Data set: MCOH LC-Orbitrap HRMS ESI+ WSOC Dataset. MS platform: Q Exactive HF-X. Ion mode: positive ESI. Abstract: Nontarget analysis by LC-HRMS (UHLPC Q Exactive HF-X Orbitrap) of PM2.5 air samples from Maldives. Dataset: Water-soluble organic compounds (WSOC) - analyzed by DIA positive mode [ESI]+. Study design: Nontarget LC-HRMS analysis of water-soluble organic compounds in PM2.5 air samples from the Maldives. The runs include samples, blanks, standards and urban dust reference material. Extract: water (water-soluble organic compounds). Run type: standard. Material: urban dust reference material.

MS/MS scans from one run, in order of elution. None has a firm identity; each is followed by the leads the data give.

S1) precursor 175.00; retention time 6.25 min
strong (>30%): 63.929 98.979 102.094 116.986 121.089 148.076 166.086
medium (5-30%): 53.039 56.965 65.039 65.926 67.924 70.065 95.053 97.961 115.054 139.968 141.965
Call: Reads as inorganic or metal-containing ion. This scan alone may not settle the call. (p = 0.78)

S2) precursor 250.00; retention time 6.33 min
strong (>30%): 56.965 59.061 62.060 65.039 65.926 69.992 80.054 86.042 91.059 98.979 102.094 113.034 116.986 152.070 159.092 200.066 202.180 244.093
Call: Reads as inorganic or metal-containing ion. This scan alone may not settle the call. (p = 0.78)

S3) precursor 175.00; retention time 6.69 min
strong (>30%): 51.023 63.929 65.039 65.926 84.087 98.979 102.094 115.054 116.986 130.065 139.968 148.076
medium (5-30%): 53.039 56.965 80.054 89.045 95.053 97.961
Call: Reads as inorganic or metal-containing ion. This scan alone may not settle the call. (p = 0.78)
